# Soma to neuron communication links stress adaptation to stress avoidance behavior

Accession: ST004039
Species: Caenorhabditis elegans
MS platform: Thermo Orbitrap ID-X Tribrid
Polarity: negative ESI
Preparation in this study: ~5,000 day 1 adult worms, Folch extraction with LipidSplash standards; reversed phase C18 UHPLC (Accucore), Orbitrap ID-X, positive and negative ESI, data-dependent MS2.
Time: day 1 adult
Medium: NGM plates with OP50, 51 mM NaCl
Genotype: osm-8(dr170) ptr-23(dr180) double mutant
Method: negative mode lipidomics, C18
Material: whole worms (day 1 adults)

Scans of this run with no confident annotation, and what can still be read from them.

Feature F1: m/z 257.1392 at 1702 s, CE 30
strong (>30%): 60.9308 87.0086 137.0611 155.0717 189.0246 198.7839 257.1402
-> Best ion formula, uncertain: C13H21O5-. Estimated probability 0.81. The spectrum may be mixed.
Assigned peaks: 87.0086 C3H3O3- (loss of C10H18O2); 137.0611 C8H9O2- (loss of C5H12O3); 155.0717 C8H11O3- (loss of C5H10O2); 257.1402 precursor

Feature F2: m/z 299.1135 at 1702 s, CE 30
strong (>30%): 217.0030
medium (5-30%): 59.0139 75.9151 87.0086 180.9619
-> Best ion formula, uncertain: C14H19O7-. Another ion of the same compound would help confirm this. Some main peaks are unassigned, so the spectrum may be mixed. The spectrum may be mixed.

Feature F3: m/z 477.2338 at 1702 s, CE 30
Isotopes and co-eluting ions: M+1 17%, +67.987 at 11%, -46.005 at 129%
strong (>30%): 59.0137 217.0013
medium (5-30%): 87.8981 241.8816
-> Best ion formula, uncertain: C22H37O11-. Estimated probability 0.64.
Assigned peaks: 59.0137 C2H3O2-

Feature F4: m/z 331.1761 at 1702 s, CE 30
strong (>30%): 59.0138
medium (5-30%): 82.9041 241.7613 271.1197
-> Best ion formula, uncertain: C16H27O7-. Estimated probability 0.85. The spectrum may be mixed.
Assigned peaks: 59.0138 C2H3O2-; 271.1197 C13H19O6- (loss of C3H8O)

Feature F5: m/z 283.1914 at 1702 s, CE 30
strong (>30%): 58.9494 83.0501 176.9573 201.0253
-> The ion is C16H27O4-. This scan alone may not settle the call. The spectrum may be mixed.

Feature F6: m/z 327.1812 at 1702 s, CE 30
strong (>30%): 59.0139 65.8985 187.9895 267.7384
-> Best ion formula, uncertain: C17H27O6-. This scan alone may not settle the call. The spectrum may be mixed.

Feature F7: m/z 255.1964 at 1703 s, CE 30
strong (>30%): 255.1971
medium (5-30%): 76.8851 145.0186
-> Best ion formula, uncertain: C15H27O3-. This scan alone may not settle the call. The spectrum may be mixed.

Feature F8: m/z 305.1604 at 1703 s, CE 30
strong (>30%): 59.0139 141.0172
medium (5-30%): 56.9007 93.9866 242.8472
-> Best ion formula, uncertain: C14H25O7-. This scan alone may not settle the call. Some main peaks are unassigned, so the spectrum may be mixed. The spectrum may be mixed.

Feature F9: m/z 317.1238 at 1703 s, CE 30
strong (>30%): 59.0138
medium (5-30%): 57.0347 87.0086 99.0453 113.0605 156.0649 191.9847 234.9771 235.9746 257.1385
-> Best ion formula, uncertain: C14H21O8-. This scan alone may not settle the call. Estimated probability 0.84. The spectrum may be mixed.
Assigned peaks: 57.0347 C3H5O-; 59.0138 C2H3O2-; 87.0086 C3H3O3-; 99.0453 C5H7O2-; 113.0605 C6H9O2-

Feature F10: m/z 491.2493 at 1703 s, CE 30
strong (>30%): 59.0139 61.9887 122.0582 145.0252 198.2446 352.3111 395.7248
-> Best ion formula, uncertain: C23H39O11-. Another ion of the same compound would help confirm this. Some main peaks are unassigned, so the spectrum may be mixed. The spectrum may be mixed.

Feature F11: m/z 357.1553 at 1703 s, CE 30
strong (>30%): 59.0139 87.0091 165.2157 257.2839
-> Best ion formula, uncertain: C17H25O8-. Estimated probability 0.85. The spectrum may be mixed.
Assigned peaks: 59.0139 C2H3O2-; 87.0091 C3H3O3-

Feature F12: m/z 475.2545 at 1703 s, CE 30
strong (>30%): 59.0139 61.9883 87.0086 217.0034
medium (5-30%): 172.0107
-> Best ion formula, uncertain: C23H39O10-. Another ion of the same compound would help confirm this. Some main peaks are unassigned, so the spectrum may be mixed. The spectrum may be mixed.

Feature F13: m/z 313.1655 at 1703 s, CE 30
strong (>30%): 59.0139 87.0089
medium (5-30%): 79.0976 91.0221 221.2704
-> Best ion formula, uncertain: C16H25O6-. Estimated probability 0.85. The spectrum may be mixed.
Assigned peaks: 59.0139 C2H3O2-; 87.0089 C3H3O3-

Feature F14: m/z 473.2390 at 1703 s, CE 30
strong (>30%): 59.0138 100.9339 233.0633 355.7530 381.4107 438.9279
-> Best ion formula, uncertain: C23H37O10-. Another ion of the same compound would help confirm this. Some main peaks are unassigned, so the spectrum may be mixed. The spectrum may be mixed.

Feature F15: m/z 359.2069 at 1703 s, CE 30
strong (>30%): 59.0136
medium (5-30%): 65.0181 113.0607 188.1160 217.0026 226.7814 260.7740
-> Best ion formula, uncertain: C18H31O7-. Estimated probability 0.65. The spectrum may be mixed.
Assigned peaks: 59.0136 C2H3O2-; 113.0607 C6H9O2-

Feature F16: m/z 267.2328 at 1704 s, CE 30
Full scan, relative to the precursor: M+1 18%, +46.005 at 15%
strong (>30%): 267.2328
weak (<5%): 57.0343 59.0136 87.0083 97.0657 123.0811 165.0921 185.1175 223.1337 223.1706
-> Likely formula C17H32O2 ([M-H]-, ion C17H31O2-). Estimated probability 0.86.
Assigned peaks: 57.0343 C3H5O-; 59.0136 C2H3O2-; 97.0657 C6H9O- (loss of C11H22O); 123.0811 C8H11O- (loss of C9H20O); 223.1706 C14H23O2- (loss of C3H8); 267.2328 precursor

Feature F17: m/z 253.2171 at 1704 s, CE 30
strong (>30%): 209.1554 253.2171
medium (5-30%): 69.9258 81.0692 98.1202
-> Likely formula C16H30O2 ([M-H]-, ion C16H29O2-). Estimated probability 0.78. The spectrum may be mixed.
Assigned peaks: 209.1554 C13H21O2- (loss of C3H8); 253.2171 precursor

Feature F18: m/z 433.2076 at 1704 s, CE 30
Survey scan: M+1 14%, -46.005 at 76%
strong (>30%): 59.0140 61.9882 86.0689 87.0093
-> Best ion formula, uncertain: C20H33O10-. Estimated probability 0.51.
Assigned peaks: 59.0140 C2H3O2-; 87.0093 C3H3O3-

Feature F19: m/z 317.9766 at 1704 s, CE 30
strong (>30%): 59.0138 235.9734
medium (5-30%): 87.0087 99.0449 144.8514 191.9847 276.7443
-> Probably not a sample metabolite as such: salt cluster ion, C6H11NO8PNaK-. This scan alone may not settle the call. Estimated probability 0.85. The spectrum may be mixed.

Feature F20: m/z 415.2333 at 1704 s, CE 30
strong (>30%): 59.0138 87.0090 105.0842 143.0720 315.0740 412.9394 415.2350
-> Best ion formula, uncertain: C21H35O8-. Estimated probability 0.59. The spectrum may be mixed.
Assigned peaks: 59.0138 C2H3O2-; 87.0090 C3H3O3-; 143.0720 C7H11O3-; 415.2350 precursor

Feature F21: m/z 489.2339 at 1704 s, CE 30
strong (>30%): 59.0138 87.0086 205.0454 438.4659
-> Best ion formula, uncertain: C23H37O11-. Another ion of the same compound would help confirm this. Estimated probability 0.75. The spectrum may be mixed.
Assigned peaks: 59.0138 C2H3O2-; 87.0086 C3H3O3-

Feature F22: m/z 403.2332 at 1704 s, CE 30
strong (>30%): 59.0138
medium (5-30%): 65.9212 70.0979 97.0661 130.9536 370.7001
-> Best ion formula, uncertain: C20H35O8-. Estimated probability 0.79. The spectrum may be mixed.
Assigned peaks: 59.0138 C2H3O2-; 97.0661 C6H9O-

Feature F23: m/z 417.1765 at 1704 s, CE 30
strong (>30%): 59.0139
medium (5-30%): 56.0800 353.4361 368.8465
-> The ion is C19H29O10-. This scan alone may not settle the call. Estimated probability 0.96. The spectrum may be mixed.
Assigned peaks: 59.0139 C2H3O2-

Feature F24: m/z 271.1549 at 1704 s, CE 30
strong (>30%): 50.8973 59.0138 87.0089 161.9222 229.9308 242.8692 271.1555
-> Best ion formula, uncertain: C14H23O5-. This scan alone may not settle the call. The spectrum may be mixed.

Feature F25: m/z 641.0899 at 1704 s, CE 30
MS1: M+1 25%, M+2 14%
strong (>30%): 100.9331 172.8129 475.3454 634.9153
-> Reads as inorganic or metal-containing ion. Estimated probability 0.65.

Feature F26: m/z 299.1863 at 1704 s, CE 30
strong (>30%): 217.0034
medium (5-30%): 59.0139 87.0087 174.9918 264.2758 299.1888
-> Best ion formula, uncertain: C16H27O5-. Another ion of the same compound would help confirm this. Some main peaks are unassigned, so the spectrum may be mixed. The spectrum may be mixed.

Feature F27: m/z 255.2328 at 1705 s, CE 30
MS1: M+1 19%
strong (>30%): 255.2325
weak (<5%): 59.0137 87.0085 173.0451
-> Best ion formula, uncertain: C16H31O2-. This scan alone may not settle the call.

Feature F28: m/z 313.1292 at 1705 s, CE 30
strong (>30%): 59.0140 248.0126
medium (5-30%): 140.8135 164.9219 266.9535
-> Best ion formula, uncertain: C15H21O7-. This scan alone may not settle the call. The spectrum may be mixed.

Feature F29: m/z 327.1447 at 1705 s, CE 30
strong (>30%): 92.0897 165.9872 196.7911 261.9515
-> Best ion formula, uncertain: C16H23O7-. This scan alone may not settle the call. Some main peaks are unassigned, so the spectrum may be mixed. The spectrum may be mixed.

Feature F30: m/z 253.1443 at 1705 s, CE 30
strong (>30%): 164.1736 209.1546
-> The ion is C14H21O4-. This scan alone may not settle the call. Estimated probability 0.98. The spectrum may be mixed.
Assigned peaks: 209.1546 C13H21O2- (loss of CO2)
